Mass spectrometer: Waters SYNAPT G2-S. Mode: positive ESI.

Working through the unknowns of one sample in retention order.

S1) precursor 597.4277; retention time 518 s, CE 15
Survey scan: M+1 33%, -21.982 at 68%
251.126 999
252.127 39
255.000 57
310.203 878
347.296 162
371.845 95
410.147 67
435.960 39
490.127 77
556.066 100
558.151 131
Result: Unknown.

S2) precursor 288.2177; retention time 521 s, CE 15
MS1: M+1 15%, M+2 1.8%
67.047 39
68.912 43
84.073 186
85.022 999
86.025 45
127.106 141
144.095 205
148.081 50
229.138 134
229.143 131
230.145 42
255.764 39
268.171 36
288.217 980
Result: Neutral losses: C3H9N to 229.143. Ion formula probably C15H30NO4+. This scan alone may not settle the call. Some main peaks are unassigned, so the spectrum may be mixed.

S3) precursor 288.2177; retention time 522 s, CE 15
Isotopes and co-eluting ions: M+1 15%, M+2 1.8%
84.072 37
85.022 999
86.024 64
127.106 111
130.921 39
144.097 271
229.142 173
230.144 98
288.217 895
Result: Neutral losses: C3H9N to 229.142. Ion formula probably C15H30NO4+. This scan alone may not settle the call. Some main peaks are unassigned, so the spectrum may be mixed.

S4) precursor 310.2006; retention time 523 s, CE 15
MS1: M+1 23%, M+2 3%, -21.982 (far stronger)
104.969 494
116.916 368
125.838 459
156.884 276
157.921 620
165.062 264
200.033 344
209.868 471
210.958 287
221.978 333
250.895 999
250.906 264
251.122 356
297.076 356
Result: Ion formula probably C15H29NNaO4+. Another ion of the same compound would help confirm this. Some main peaks are unassigned, so the spectrum may be mixed.

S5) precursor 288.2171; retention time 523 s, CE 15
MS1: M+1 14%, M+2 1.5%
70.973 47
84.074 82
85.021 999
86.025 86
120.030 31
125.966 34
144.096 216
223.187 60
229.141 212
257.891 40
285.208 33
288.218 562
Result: Ion formula probably C15H30NO4+. This scan alone may not settle the call. Some main peaks are unassigned, so the spectrum may be mixed.

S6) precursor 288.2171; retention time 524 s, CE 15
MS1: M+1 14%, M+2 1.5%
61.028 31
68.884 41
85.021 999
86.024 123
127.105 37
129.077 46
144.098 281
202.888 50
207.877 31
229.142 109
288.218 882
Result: Neutral losses: C3H9N to 229.142. Ion formula probably C15H30NO4+. This scan alone may not settle the call. Some main peaks are unassigned, so the spectrum may be mixed.

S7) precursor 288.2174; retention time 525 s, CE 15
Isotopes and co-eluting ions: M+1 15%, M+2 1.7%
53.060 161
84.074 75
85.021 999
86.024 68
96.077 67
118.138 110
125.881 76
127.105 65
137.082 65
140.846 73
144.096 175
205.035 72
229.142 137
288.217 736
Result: Neutral losses: C3H9N to 229.142. Ion formula probably C15H30NO4+. This scan alone may not settle the call. Some main peaks are unassigned, so the spectrum may be mixed.

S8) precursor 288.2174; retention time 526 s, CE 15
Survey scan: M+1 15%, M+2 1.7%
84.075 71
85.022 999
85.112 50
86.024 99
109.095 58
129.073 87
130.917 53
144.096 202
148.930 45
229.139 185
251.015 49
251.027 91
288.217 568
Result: Ion formula probably C15H30NO4+. This scan alone may not settle the call. Some main peaks are unassigned, so the spectrum may be mixed.

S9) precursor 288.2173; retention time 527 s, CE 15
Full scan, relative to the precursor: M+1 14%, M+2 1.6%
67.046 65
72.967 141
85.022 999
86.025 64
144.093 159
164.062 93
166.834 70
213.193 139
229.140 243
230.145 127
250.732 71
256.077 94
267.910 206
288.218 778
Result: Ion formula probably C15H30NO4+. This scan alone may not settle the call. Some main peaks are unassigned, so the spectrum may be mixed.

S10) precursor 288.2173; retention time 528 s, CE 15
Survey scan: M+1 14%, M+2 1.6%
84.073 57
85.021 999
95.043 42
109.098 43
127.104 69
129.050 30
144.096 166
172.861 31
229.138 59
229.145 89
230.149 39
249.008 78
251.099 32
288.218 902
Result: Ion formula probably C15H30NO4+. This scan alone may not settle the call. Some main peaks are unassigned, so the spectrum may be mixed.

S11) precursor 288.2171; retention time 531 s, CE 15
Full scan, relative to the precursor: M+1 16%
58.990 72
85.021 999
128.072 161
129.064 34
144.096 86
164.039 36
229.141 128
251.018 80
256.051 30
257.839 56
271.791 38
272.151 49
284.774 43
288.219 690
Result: Ion formula probably C15H30NO4+. This scan alone may not settle the call. Some main peaks are unassigned, so the spectrum may be mixed.

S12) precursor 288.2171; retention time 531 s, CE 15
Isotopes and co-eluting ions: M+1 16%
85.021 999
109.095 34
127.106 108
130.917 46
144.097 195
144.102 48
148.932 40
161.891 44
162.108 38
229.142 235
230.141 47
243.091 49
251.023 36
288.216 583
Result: Neutral losses: C3H9N to 229.142. Ion formula probably C15H30NO4+. This scan alone may not settle the call. Some main peaks are unassigned, so the spectrum may be mixed.

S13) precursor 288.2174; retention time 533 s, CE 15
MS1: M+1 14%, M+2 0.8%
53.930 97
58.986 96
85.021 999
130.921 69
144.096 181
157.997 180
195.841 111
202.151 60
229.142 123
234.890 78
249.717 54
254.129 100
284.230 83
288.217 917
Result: Neutral losses: C3H9N to 229.142. Ion formula probably C15H30NO4+. This scan alone may not settle the call. Some main peaks are unassigned, so the spectrum may be mixed.

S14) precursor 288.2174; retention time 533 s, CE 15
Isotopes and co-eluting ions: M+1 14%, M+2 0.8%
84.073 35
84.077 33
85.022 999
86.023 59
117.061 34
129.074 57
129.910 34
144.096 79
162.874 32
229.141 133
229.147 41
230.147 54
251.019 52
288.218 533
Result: Ion formula probably C15H30NO4+. This scan alone may not settle the call. Some main peaks are unassigned, so the spectrum may be mixed.

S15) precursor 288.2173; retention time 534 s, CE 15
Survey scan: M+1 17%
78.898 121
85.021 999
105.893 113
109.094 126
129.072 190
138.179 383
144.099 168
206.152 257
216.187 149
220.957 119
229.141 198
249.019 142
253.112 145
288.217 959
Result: Ion formula probably C15H30NO4+. This scan alone may not settle the call. Some main peaks are unassigned, so the spectrum may be mixed.

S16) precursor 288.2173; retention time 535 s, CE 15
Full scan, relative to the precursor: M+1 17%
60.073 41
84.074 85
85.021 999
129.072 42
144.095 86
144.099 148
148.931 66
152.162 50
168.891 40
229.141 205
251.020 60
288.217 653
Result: Ion formula probably C15H30NO4+. This scan alone may not settle the call. Some main peaks are unassigned, so the spectrum may be mixed.

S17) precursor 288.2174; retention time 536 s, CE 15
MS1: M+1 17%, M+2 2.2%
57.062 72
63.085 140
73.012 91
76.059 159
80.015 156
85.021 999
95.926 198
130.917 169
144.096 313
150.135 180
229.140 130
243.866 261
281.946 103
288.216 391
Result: Ion formula probably C15H30NO4+. This scan alone may not settle the call. Some main peaks are unassigned, so the spectrum may be mixed.

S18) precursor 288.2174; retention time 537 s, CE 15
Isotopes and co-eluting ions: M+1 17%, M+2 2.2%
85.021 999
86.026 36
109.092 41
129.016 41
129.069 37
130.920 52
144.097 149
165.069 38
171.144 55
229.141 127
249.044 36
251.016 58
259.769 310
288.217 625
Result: Neutral losses: C3H9N to 229.141. Ion formula probably C15H30NO4+. This scan alone may not settle the call. Some main peaks are unassigned, so the spectrum may be mixed.

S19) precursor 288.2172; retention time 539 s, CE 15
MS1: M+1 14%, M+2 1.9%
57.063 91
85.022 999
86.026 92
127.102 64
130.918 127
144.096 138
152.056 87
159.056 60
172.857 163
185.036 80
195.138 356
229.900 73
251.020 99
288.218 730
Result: Ion formula probably C15H30NO4+. This scan alone may not settle the call. Some main peaks are unassigned, so the spectrum may be mixed.

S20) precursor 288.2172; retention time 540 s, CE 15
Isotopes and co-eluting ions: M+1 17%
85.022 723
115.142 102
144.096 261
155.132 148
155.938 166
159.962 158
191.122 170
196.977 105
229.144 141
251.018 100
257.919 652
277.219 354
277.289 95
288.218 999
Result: Neutral losses: C3H9N to 229.144. Ion formula probably C15H30NO4+. This scan alone may not settle the call. Some main peaks are unassigned, so the spectrum may be mixed.

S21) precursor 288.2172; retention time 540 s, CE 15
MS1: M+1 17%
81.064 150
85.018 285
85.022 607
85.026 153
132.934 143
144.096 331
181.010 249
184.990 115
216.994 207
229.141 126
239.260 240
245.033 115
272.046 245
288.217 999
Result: Ion formula probably C15H30NO4+. This scan alone may not settle the call. Some main peaks are unassigned, so the spectrum may be mixed.

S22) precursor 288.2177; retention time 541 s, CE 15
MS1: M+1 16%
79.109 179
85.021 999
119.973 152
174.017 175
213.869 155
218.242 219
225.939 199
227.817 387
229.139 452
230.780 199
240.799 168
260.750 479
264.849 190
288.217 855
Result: Ion formula probably C15H30NO4+. This scan alone may not settle the call. Some main peaks are unassigned, so the spectrum may be mixed.

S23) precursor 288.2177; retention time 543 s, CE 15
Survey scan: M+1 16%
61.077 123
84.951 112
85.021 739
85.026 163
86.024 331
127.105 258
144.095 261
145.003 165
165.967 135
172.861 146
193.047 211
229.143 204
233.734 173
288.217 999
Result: Neutral losses: C3H9N to 229.143.

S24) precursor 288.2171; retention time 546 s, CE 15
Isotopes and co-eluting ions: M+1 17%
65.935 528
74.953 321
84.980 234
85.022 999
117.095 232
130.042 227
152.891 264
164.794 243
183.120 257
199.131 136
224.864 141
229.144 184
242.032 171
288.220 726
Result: Neutral losses: C3H9N to 229.144.

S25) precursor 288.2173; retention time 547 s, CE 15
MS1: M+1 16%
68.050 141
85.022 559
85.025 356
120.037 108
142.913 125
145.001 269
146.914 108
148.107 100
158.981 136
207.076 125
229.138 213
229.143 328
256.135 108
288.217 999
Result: Neutral losses: C3H9N to 229.143.

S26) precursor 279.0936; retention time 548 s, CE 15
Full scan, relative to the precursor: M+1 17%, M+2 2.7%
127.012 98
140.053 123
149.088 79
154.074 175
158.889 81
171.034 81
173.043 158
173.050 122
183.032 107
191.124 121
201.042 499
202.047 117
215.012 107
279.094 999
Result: Ion formula probably C18H16OP+. Some main peaks are unassigned, so the spectrum may be mixed.

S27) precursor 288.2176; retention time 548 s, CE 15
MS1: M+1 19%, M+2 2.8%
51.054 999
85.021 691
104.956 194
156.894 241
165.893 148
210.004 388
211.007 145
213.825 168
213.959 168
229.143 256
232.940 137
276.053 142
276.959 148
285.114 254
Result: Neutral losses: C3H9N to 229.143.

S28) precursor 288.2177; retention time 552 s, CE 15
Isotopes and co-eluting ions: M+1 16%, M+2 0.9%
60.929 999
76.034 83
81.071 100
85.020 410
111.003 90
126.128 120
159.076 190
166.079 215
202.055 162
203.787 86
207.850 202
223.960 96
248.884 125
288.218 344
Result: Unknown.

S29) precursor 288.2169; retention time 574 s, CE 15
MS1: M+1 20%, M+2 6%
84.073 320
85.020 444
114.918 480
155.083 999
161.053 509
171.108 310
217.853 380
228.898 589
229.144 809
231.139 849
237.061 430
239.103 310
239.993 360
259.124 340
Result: Neutral losses: C3H9N to 229.144.
